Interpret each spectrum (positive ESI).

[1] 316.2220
strong (>30%): 86.096 [C5H12N+] 120.081 [C8H10N+ (loss of C7H20N2O4)] 159.091 [C10H11N2+ (loss of C5H19NO4)] 188.071
medium (5-30%): 84.081 [C5H10N+] 87.099 121.082 130.065 [C9H8N+ (loss of C6H22N2O4)] 132.081 [C9H10N+ (loss of C6H20N2O4)] 144.080 [C10H10N+ (loss of C5H20N2O4)] 146.062 147.064 147.116 [C11H15+ (loss of C4H15N3O4)] 149.065 157.135 170.061 [C11H8NO+ (loss of C4H22N2O3)] 189.072 205.096
Assignment: Best ion formula, uncertain: C15H30N3O4+. Eluted at 206 s.

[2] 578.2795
strong (>30%): 578.280 [C27H40N5O9+ precursor]
medium (5-30%): 70.067 116.072 120.081 [C8H10N+] 129.103 [C6H13N2O+] 136.074 155.081 [C7H11N2O2+] 173.092 [C7H13N2O3+] 183.147 189.087 [C7H13N2O4+] 215.138 216.141 230.118 [C14H16NO2+] 338.168 [C11H24N5O7+] 437.204 481.228 [C22H33N4O8+ (loss of C5H7NO)] 534.253 535.257
Assignment: Best ion formula, uncertain: C27H40N5O9+. A better scan would help confirm this. Eluted at 207 s.
Structure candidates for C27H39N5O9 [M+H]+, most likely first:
- CC(C)CC(NC(=O)C(Cc1ccccc1)NC(=O)C(N)CC(=O)O)C(=O)N1CCCC1C(=O)NC(CO)C(=O)O (in silico) 0.07
- CCC(C)C(NC(=O)C(Cc1ccccc1)NC(=O)C(N)CC(=O)O)C(=O)N1CCCC1C(=O)NC(CO)C(=O)O (in silico) 0.04
- not listed 0.89

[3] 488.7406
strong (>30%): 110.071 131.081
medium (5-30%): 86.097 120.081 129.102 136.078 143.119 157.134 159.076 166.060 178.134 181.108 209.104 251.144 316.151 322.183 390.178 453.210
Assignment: Fragments with one fitting formula: 159.076 C6H11N2O3+, 129.102 C6H13N2O+, 120.081 C8H10N+, 110.071 C5H8N3+, 86.097 C5H12N+. Eluted at 208 s.

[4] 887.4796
strong (>30%): 230.113 [C9H16N3O4+] 286.139 [C12H20N3O5+] 357.179 [C16H21N8O2+] 418.232 [C18H28N9O3+] 442.268 [C21H32N9O2+] 470.261 699.363 [C25H51N10O13+ (loss of C13H16O)] 770.402 [C33H56N9O12+ (loss of C5H11NO2)] 887.480 [C38H67N10O14+ precursor]
medium (5-30%): 189.086 [C7H13N2O4+] 301.151 317.181 [C11H23N7O4+•] 343.200 [C16H23N8O+] 371.194 [C17H23N8O2+] 553.297 571.310 681.358 771.404
Assignment: Best ion formula, uncertain: C38H67N10O14+. Eluted at 209 s.

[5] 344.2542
strong (>30%): 86.096 [C5H12N+] 169.133 [C9H17N2O+ (loss of C8H17NO3)] 185.165 [C10H21N2O+ (loss of C7H13NO3)]
medium (5-30%): 70.066 [C4H8N+] 72.080 84.082 87.100 110.070 120.081 [C8H10N+] 123.079 129.102 [C6H13N2O+] 130.085 147.114 183.149 [C10H19N2O+ (loss of C7H15NO3)] 197.130 199.175 245.183 260.200
Assignment: Tentatively Leu-Ile-Val, CCC(C)C(NC(=O)C(N)CC(C)C)C(=O)NC(C(=O)O)C(C)C or a related isomer (C17H33N3O4, [M+H]+). Eluted at 210 s.

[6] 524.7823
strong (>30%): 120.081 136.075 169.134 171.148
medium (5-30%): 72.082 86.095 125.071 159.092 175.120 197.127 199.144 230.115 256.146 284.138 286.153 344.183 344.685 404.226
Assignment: Fragments with one fitting formula: 125.071 C6H9N2O+, 120.081 C8H10N+. Eluted at 211 s.

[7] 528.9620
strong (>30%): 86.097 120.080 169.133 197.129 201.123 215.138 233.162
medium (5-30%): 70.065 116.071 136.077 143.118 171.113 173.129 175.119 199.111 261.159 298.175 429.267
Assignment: Fragments with one fitting formula: 173.129 C8H17N2O2+, 171.113 C8H15N2O2+, 143.118 C7H15N2O+, 120.080 C8H10N+, 116.071 C5H10NO2+, 86.097 C5H12N+, 70.065 C4H8N+. Eluted at 212 s.

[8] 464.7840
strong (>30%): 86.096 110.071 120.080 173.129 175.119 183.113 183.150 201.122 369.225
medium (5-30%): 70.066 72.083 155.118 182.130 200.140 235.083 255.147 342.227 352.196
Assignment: Fragments with one fitting formula: 155.118 C8H15N2O+, 120.080 C8H10N+, 110.071 C5H8N3+, 86.096 C5H12N+, 70.066 C4H8N+. Eluted at 212 s.

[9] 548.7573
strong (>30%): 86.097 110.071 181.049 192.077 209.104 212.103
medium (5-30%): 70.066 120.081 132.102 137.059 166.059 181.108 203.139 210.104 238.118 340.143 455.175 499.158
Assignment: Fragments with one fitting formula: 132.102 C6H14NO2+, 120.081 C8H10N+, 110.071 C5H8N3+, 86.097 C5H12N+, 70.066 C4H8N+. Eluted at 213 s.

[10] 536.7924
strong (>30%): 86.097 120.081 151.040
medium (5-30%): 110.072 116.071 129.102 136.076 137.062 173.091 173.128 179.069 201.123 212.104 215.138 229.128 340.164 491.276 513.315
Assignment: Fragments with one fitting formula: 173.128 C8H17N2O2+, 136.076 C8H10NO+, 129.102 C6H13N2O+, 120.081 C8H10N+. Eluted at 213 s.

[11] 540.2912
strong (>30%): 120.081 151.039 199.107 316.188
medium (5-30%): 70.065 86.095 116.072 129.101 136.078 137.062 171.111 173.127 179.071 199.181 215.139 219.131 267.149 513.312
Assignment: Fragments with one fitting formula: 120.081 C8H10N+, 70.065 C4H8N+. Eluted at 214 s.

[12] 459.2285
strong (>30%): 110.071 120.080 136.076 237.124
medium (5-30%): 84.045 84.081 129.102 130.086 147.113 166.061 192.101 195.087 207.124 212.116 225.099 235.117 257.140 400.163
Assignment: Fragments with one fitting formula: 166.061 C7H8N3O2+, 147.113 C6H15N2O2+, 136.076 C8H10NO+, 129.102 C6H13N2O+, 120.080 C8H10N+, 110.071 C5H8N3+, 84.081 C5H10N+, 84.045 C4H6NO+. Eluted at 215 s.

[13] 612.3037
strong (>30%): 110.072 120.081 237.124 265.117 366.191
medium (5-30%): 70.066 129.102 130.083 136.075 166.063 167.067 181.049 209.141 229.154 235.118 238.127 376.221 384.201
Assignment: Fragments with one fitting formula: 136.075 C8H10NO+, 129.102 C6H13N2O+, 120.081 C8H10N+, 110.072 C5H8N3+. Eluted at 215 s.

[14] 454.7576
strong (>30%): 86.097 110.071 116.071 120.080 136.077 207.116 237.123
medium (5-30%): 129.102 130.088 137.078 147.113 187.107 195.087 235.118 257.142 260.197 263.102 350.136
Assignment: Fragments with one fitting formula: 147.113 C6H15N2O2+, 120.080 C8H10N+, 110.071 C5H8N3+, 86.097 C5H12N+. Eluted at 215 s.

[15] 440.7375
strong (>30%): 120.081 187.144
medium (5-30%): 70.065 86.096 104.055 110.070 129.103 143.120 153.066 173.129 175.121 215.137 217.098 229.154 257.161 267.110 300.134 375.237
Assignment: Fragments with one fitting formula: 173.129 C8H17N2O2+, 129.103 C6H13N2O+, 120.081 C8H10N+, 70.065 C4H8N+. Eluted at 215 s.

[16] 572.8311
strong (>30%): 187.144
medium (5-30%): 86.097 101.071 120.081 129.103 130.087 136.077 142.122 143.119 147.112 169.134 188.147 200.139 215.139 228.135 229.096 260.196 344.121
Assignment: Fragments with one fitting formula: 169.134 C9H17N2O+, 120.081 C8H10N+, 101.071 C4H9N2O+, 86.097 C5H12N+. Eluted at 216 s.

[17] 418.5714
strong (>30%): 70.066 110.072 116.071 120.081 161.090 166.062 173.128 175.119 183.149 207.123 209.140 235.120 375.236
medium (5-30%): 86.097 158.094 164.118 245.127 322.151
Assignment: Fragments with one fitting formula: 164.118 C9H14N3+, 120.081 C8H10N+, 116.071 C5H10NO2+, 110.072 C5H8N3+, 86.097 C5H12N+. Eluted at 220 s.

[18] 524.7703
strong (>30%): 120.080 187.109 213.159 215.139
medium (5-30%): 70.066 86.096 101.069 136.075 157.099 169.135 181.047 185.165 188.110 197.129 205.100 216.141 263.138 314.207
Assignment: Fragments with one fitting formula: 86.096 C5H12N+. Eluted at 220 s.

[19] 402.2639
strong (>30%): 402.264 [C24H36NO4+ precursor]
medium (5-30%): 340.264 [C23H34NO+ (loss of CH2O3)] 384.254 [C24H34NO3+ (loss of H2O)]
weak (<5%): 101.072 120.080 [C8H10N+] 167.071 [C9H11O3+] 181.050 [C9H9O4+] 202.079 207.114 214.160 232.167 244.171 322.252 [C23H32N+ (loss of CH4O4)] 330.210 341.265 366.251 385.254 386.254
Assignment: Ion C24H36NO4+, likely [M+H]+ of C24H35NO4; structure open. Eluted at 222 s.

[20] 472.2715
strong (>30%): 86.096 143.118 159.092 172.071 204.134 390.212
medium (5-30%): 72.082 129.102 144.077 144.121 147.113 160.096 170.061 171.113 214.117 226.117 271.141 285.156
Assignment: Fragments with one fitting formula: 171.113 C8H15N2O2+, 159.092 C10H11N2+, 147.113 C6H15N2O2+, 144.077 C5H10N3O2+, 143.118 C7H15N2O+, 129.102 C6H13N2O+, 86.096 C5H12N+. Eluted at 223 s.

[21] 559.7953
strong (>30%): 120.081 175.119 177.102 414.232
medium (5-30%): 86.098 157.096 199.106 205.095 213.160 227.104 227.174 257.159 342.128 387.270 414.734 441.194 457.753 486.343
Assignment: Fragments with one fitting formula: 120.081 C8H10N+. Eluted at 225 s.

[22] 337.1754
strong (>30%): 136.075 [C8H10NO+] 164.070 [C9H10NO2+ (loss of C8H15NO3)]
medium (5-30%): 93.072 108.081 [C7H10N+] 124.078 137.080 165.072 181.107 [C7H17O5+ (loss of C10H8N2)] 182.082 [C9H12NO3+ (loss of C8H13NO2)]
weak (<5%): 116.071 [C5H10NO2+] 152.054 [C4H10NO5+ (loss of C13H15N)]
Assignment: Best ion formula, uncertain: C17H25N2O5+. Eluted at 226 s.

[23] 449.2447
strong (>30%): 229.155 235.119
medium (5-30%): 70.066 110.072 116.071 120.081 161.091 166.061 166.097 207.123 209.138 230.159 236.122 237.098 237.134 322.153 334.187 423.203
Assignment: Reads as magnesium adduct ion (MgC17H37N4O8+). Eluted at 226 s.

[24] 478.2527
strong (>30%): 126.022 356.242 [C19H34NO5+ (loss of C3H3N2NaO2)]
medium (5-30%): 85.028 [C4H5O2+] 86.096 [C5H12N+] 110.073 144.101 [C7H14NO2+] 149.133 [C11H17+] 167.143 [C11H19O+] 195.137 [C12H19O2+] 213.148 [C12H21O3+] 231.158 269.175 [C15H25O4+] 297.169 [C16H25O5+ (loss of C6H12N3NaO2)] 302.142 315.184 320.155 355.259 [C19H35N2O4+ (loss of C3H2NNaO3)] 357.246
Assignment: Best ion formula, uncertain: C22H37N3NaO7+. This ion alone may not settle the call. Eluted at 229 s.

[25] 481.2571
strong (>30%): 85.029 [C4H5O2+] 126.022 [C2H8NO3S+] 231.158 [C12H23O4+] 356.244 481.257 [C21H41N2O8S+ precursor]
medium (5-30%): 136.077 [C8H10NO+] 144.102 [C7H14NO2+] 149.133 [C11H17+] 162.113 [C7H16NO3+] 167.142 [C11H19O+] 213.149 [C12H21O3+] 269.174 [C15H25O4+] 270.176 297.169 [C16H25O5+ (loss of C5H16N2O3S)] 302.143 [C14H24NO4S+ (loss of C7H17NO4)] 320.152 [C14H26NO5S+ (loss of C7H15NO3)] 355.260 [C19H35N2O4+ (loss of C2H6O4S)] 357.248
Assignment: Ion C21H41N2O8S+, likely [M+H]+ of C21H40N2O8S; structure open. Likely class: Fatty Acyls. Eluted at 229 s.
Structure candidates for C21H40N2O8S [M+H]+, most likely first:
- C[N+](C)(C)CC(CC(=O)[O-])OC(=O)CCCCCCCCCCC(=O)NCCS(=O)(=O)O (in silico) 0.22
- not listed 0.78

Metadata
Organism or sample type: Acinonyx jubatus
Acquired on: maXis
Preparation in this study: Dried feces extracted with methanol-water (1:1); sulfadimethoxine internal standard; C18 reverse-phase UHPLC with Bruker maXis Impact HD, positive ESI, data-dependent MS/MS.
This injection: health: healthy; material: feces; method: C18 positive ESI maXis; time: DAY 21
Data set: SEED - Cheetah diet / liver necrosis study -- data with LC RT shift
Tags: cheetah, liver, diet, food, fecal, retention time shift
